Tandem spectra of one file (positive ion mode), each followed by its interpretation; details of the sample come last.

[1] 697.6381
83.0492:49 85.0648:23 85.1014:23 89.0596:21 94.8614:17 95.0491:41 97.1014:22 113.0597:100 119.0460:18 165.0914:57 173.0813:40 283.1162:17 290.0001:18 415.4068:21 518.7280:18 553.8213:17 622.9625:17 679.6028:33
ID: By mass alone: 173.0813 C8H13O4+, 165.0914 C10H13O2+, 113.0597 C6H9O2+, 97.1014 C7H13+, 95.0491 C6H7O+, 89.0596 C4H9O2+, 85.1014 C6H13+, 85.0648 C5H9O+, 83.0492 C5H7O+. Formula candidates: C43H85O6+ 0.14. Observed at 9.4 min. CE 35.

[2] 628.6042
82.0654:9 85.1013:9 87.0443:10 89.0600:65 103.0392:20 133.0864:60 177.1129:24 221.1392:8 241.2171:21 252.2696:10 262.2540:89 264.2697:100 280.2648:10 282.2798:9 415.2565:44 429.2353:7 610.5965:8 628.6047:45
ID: Likely formula C42H79NO3 ([M+H-H2O]+, ion C42H78NO2+). A better scan would help confirm this. Estimated probability 0.92. The spectrum may be mixed. Observed at 9.3 min. CE 35.
Fragment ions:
- m/z 628.6047 C42H78NO2+ (precursor)
- m/z 282.2798 C18H36NO+
- m/z 264.2697 C18H34N+
- m/z 262.2540 C18H32N+
- m/z 252.2696 C17H34N+
- m/z 241.2171 C15H29O2+
- m/z 87.0443 C4H7O2+
- m/z 85.1013 C6H13+
- m/z 82.0654 C5H8N+

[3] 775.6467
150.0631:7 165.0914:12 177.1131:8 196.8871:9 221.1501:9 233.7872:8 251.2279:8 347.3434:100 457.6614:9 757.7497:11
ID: Best ion formula, uncertain: C48H87O7+. This ion alone may not settle the call. Some main peaks are unassigned, so the spectrum may be mixed. Observed at 9.4 min. CE 35.

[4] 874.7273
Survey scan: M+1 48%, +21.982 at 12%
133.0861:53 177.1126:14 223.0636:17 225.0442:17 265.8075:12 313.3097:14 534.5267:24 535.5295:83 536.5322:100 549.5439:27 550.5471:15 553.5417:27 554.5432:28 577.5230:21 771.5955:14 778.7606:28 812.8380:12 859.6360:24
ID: Best ion formula, uncertain: C50H101NO8P+. A better scan would help confirm this. Observed at 9.4 min. CE 35.

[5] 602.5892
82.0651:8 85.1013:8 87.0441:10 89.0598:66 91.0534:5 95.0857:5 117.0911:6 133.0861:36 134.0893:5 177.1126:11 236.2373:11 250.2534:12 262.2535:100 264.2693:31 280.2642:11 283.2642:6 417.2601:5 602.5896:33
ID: A weak lead: Cer 40:2;O2, C40H77NO3, [M+H-H2O]+. Estimated probability 0.65. The spectrum may be mixed. Observed at 9.4 min. CE 35.
Fragment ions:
- m/z 602.5896 C40H76NO2+ (precursor)
- m/z 283.2642 C18H35O2+
- m/z 280.2642 C18H34NO+
- m/z 264.2693 C18H34N+
- m/z 262.2535 C18H32N+
- m/z 250.2534 C17H32N+
- m/z 236.2373 C16H30N+
- m/z 117.0911 C6H13O2+
- m/z 95.0857 C7H11+
- m/z 91.0534 C7H7+
- m/z 87.0441 C4H7O2+
- m/z 85.1013 C6H13+
- m/z 82.0651 C5H8N+

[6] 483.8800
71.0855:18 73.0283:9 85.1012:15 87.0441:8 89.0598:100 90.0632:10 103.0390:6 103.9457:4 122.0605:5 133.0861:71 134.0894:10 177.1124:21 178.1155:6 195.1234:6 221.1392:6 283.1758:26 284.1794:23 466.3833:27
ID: By mass alone: 122.0605 C7H8NO+, 103.0390 C4H7O3+, 89.0598 C4H9O2+, 87.0441 C4H7O2+, 85.1012 C6H13+, 73.0283 C3H5O2+, 71.0855 C5H11+. The spectrum may be mixed. Observed at 9.4 min. CE 35.

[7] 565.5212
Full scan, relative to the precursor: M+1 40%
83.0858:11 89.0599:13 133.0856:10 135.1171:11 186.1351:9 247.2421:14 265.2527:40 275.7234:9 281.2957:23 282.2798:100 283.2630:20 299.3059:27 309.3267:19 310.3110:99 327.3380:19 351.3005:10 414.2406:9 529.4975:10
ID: Best ion formula, uncertain: C36H69O4+. A better scan would help confirm this. Some main peaks are unassigned, so the spectrum may be mixed. Observed at 9.4 min. CE 35.

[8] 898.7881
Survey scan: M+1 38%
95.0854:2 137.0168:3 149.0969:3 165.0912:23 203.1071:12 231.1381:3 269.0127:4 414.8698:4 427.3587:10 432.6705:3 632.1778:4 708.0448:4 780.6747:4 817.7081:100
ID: Likely formula C57H100O6 ([M+NH4]+, ion C57H104NO6+). Estimated probability 0.77. Observed at 9.4 min. CE 35.
Fragment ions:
- m/z 817.7081 C55H93O4+
- m/z 427.3587 C29H47O2+
- m/z 203.1071 C13H15O2+
- m/z 165.0912 C10H13O2+

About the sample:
Source: Homo sapiens
Acquired on: Obitrap ID-X Tribrid
Material: tibial bone
Decomposition stage: Skeletonised
Method: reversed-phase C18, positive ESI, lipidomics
Time: 219 days post-mortem
Clinical group: deceased body donor
Study: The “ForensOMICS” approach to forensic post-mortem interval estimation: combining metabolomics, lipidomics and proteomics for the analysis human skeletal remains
